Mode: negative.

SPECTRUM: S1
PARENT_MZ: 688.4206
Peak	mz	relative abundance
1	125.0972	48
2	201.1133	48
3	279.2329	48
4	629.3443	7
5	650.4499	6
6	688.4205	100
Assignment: Best ion formula, uncertain: C35H63NO10P-.
Peak formulas, by exact mass: 125.0972 = C8H13O-; 201.1133 = C10H17O4-; 279.2329 = C18H31O2-; 688.4205 = C35H63NO10P- (precursor)

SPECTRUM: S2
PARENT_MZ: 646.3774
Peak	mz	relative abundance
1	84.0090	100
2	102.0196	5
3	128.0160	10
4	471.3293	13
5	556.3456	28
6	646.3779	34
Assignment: By mass alone: 102.0196 C3H4NO3-, 84.0090 C3H2NO2-. Formula: undetermined. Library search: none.

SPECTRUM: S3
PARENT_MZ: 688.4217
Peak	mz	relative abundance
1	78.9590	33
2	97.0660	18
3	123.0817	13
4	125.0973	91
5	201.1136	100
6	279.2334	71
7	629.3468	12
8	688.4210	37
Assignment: Best ion formula, uncertain: C35H63NO10P-.
Peak formulas, by exact mass: 78.9590 = O3P-; 97.0660 = C6H9O-; 123.0817 = C8H11O-; 125.0973 = C8H13O-; 201.1136 = C10H17O4-; 279.2334 = C18H31O2-; 629.3468 = C32H54O10P-; 688.4210 = C35H63NO10P- (precursor)

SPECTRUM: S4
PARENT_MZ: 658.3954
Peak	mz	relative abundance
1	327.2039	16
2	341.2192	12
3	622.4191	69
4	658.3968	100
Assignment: C32H57ClN5O7-; most likely C32H57N5O7 as [M+Cl]-. No structure assigned. Class: Peptidomimetics.
Peak formulas, by exact mass: 327.2039 = C15H27N4O4-; 341.2192 = C16H29N4O4-; 622.4191 = C32H56N5O7-; 658.3968 = C32H57ClN5O7- (precursor)

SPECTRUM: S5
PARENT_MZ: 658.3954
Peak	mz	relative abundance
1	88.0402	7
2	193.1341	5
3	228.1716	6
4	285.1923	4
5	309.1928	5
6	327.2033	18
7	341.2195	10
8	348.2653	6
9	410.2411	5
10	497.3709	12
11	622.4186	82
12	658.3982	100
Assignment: C32H57ClN5O7-; most likely C32H57N5O7 as [M+Cl]-. No structure assigned. Class: Peptidomimetics.
Possible structures for C32H57N5O7 [M+Cl]- (probability): emericellamide F, CCCCCCCCC(C)C1CC(=O)NCC(=O)NC(C(C)C)C(=O)NC(CC(C)C)C(=O)NC(C)C(=O)NC(C)C(=O)O1 0.09; emericellamide E, CCCCCCCCCC1OC(=O)C(C)NC(=O)C(C)NC(=O)C(CC(C)C)NC(=O)C(C(C)C)NC(=O)CNC(=O)C1C 0.08; none of these 0.83
Peak formulas, by exact mass: 88.0402 = C3H6NO2-; 193.1341 = C11H17N2O-; 228.1716 = C11H22N3O2-; 327.2033 = C15H27N4O4-; 341.2195 = C16H29N4O4-; 348.2653 = C20H34N3O2-; 410.2411 = C19H32N5O5-; 497.3709 = C26H49N4O5-; 622.4186 = C32H56N5O7-; 658.3982 = C32H57ClN5O7- (precursor)

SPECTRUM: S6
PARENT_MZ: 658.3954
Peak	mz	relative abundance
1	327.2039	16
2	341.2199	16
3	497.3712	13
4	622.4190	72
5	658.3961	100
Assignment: C32H57ClN5O7-; most likely C32H57N5O7 as [M+Cl]-. No structure assigned. Class: Peptidomimetics.
Peak formulas, by exact mass: 327.2039 = C15H27N4O4-; 341.2199 = C16H29N4O4-; 497.3712 = C26H49N4O5-; 622.4190 = C32H56N5O7-; 658.3961 = C32H57ClN5O7- (precursor)

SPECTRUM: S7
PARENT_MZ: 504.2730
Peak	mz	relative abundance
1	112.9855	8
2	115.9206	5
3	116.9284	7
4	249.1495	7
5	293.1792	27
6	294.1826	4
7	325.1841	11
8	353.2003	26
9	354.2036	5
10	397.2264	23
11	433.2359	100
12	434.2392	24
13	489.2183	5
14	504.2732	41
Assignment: C24H43NO8P-; most likely C24H44NO8P as [M-H]-. No structure assigned. Class: Glycerophospholipids. This scan alone may not settle the call.
Possible structures for C24H44NO8P [M-H]- (probability): CCCCCC=CCC=CCCCCCCCC(=O)OCC(O)COP(=O)(O)OCCNC=O (in silico) 0.16; CCCCC=CCC=CCCCCCCCC(=O)NCCOP(=O)(O)OCC(O)COC(C)=O 0.05; none of these 0.79
Peak formulas, by exact mass: 249.1495 = C15H21O3-; 353.2003 = C22H27NO3-•; 397.2264 = C24H31NO4-•; 433.2359 = C21H38O7P-; 504.2732 = C24H43NO8P- (precursor)

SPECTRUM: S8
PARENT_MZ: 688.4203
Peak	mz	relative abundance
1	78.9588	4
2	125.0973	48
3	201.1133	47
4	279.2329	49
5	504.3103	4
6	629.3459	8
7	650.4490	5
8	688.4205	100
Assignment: Best ion formula, uncertain: C35H63NO10P-.
Peak formulas, by exact mass: 78.9588 = O3P-; 125.0973 = C8H13O-; 201.1133 = C10H17O4-; 279.2329 = C18H31O2-; 504.3103 = C25H47NO7P-; 629.3459 = C32H54O10P-; 688.4205 = C35H63NO10P- (precursor)
